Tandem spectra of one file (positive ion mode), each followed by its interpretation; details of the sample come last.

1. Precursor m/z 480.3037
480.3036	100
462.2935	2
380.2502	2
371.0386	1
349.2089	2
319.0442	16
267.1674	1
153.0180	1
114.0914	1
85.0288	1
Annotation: Small ions: 114.0914 C6H12NO+. Eluted at 1.9 min.

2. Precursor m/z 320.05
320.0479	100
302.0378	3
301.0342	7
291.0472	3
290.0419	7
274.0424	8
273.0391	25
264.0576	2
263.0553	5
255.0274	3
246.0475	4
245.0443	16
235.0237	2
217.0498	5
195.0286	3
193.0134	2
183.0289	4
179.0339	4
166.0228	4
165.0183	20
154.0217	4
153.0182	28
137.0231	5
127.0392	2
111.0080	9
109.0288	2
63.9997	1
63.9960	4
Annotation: Small ions: 127.0392 C6H7O3+, 111.0080 C5H3O3+, 109.0288 C6H5O2+. Eluted at 2.0 min.

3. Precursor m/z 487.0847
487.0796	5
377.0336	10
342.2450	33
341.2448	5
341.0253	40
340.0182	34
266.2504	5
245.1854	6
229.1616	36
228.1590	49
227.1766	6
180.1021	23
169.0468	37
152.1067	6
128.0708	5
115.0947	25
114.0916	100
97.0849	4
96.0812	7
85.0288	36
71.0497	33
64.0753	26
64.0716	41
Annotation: Small ions: 114.0916 C6H12NO+, 96.0812 C6H10N+, 85.0288 C4H5O2+, 71.0497 C4H7O+. Eluted at 1.9 min.

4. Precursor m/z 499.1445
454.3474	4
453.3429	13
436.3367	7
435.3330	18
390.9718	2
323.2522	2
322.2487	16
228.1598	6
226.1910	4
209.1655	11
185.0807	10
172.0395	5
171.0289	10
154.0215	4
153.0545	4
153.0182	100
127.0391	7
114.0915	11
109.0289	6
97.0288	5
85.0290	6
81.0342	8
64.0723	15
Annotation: Small ions: 127.0391 C6H7O3+, 114.0915 C6H12NO+, 109.0289 C6H5O2+, 97.0288 C5H5O2+, 85.0290 C4H5O2+, 81.0342 C5H5O+. Eluted at 1.9 min.

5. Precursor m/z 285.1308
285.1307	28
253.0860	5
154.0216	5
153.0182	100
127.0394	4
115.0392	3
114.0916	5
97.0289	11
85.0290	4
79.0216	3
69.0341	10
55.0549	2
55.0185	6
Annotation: Small ions: 69.0341 C4H5O+, 55.0185 C3H3O+. Eluted at 2.0 min.

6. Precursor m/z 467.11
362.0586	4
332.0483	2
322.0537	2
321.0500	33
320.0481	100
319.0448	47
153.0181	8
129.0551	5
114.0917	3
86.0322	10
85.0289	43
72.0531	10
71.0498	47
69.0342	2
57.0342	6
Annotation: Small ions: 85.0289 C4H5O2+, 71.0498 C4H7O+, 57.0342 C3H5O+. Eluted at 1.9 min.

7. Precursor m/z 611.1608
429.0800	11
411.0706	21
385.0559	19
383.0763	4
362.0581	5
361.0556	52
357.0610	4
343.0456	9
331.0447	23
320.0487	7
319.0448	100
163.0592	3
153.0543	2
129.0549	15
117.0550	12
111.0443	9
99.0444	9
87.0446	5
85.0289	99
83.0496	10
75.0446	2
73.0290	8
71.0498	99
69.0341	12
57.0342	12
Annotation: Small ions: 129.0549 C6H9O3+, 117.0550 C5H9O3+, 111.0443 C6H7O2+, 99.0444 C5H7O2+, 85.0289 C4H5O2+, 83.0496 C5H7O+, 73.0290 C3H5O2+, 71.0498 C4H7O+, 69.0341 C4H5O+, 57.0342 C3H5O+. Eluted at 1.9 min.

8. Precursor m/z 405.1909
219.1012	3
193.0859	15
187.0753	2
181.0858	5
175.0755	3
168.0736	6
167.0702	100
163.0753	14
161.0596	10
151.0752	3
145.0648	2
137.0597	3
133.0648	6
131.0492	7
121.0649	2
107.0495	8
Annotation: Small ions: 107.0495 C7H7O+. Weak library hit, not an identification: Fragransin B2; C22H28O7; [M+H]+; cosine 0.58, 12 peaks. Eluted at 1.9 min.

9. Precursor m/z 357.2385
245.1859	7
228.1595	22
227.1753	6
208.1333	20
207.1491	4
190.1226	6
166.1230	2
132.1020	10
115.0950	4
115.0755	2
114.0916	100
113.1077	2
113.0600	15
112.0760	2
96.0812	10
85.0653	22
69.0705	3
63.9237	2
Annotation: Small ions: 132.1020 C6H14NO2+, 114.0916 C6H12NO+, 113.0600 C6H9O2+, 96.0812 C6H10N+, 85.0653 C5H9O+. Eluted at 1.9 min.

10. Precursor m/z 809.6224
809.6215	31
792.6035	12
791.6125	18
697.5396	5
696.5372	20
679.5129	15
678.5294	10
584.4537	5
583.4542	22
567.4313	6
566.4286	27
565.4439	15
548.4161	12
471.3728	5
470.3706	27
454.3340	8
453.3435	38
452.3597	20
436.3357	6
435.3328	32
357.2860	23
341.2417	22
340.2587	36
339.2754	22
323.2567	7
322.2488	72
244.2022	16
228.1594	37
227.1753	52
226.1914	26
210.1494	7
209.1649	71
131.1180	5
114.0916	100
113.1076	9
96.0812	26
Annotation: Small ions: 114.0916 C6H12NO+, 113.1076 C6H13N2+, 96.0812 C6H10N+. Eluted at 1.9 min.

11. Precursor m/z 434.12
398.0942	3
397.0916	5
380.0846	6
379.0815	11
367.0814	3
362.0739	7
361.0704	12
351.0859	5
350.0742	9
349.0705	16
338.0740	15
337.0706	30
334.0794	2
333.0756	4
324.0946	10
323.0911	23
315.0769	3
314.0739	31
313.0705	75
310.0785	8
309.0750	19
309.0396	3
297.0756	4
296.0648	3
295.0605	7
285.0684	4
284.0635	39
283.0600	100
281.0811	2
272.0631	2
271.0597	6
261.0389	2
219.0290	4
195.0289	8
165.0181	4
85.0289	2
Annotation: No annotation. Eluted at 1.9 min.

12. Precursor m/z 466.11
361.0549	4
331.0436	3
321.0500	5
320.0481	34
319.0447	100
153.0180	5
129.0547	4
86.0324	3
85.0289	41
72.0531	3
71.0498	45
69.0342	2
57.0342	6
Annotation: Small ions: 85.0289 C4H5O2+, 71.0498 C4H7O+, 57.0342 C3H5O+. Eluted at 1.9 min.

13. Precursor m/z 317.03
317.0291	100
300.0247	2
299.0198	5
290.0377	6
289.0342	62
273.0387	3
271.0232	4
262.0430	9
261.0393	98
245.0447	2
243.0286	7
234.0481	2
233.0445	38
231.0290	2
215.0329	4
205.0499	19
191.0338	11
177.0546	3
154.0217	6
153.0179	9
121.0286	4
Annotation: No annotation. Eluted at 1.9 min.

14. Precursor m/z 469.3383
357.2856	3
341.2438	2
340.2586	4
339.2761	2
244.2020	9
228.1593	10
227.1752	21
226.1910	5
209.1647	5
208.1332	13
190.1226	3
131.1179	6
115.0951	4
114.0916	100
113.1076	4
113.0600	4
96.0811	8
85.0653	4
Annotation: Small ions: 131.1179 C6H15N2O+, 114.0916 C6H12NO+, 96.0811 C6H10N+. Eluted at 1.9 min.

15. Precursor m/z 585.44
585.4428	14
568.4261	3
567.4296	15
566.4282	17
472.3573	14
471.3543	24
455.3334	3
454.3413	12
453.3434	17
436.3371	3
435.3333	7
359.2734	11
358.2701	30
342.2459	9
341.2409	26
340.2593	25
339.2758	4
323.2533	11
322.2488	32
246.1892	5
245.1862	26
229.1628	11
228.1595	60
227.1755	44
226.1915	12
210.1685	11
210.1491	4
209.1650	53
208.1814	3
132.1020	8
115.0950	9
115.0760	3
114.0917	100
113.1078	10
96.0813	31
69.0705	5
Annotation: [M+H]+ of C30H57N5O6; best candidate, uncertain: NCCCCCC(=O)NCCCCCC(=O)NCCCCCC(=O)NCCCCCC(=O)NCCCCCC(=O)O. The selected precursor is its M+1 isotope peak. Eluted at 1.9 min.

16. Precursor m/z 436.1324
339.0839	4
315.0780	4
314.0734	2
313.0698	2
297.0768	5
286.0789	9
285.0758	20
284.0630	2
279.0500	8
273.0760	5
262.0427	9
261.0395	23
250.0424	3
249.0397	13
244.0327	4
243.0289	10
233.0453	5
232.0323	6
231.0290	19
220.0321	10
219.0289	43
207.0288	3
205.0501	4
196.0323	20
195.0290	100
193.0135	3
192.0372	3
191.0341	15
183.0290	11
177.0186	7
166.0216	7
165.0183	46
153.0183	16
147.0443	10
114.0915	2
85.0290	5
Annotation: Tentative composition C21H23O10+. The selected precursor is its M+1 isotope peak. Eluted at 1.9 min.

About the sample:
Species: Euphorbiaceae
Instrument: Q-Exactive Plus
Preparation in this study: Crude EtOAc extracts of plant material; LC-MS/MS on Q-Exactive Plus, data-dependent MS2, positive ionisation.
This injection: setting: New Caledonia; method: Q-Exactive Plus, ddMS2, positive mode; material: plant crude extract; extract: ethyl acetate
Data set: New Caledonian Euphorbiaceae part2
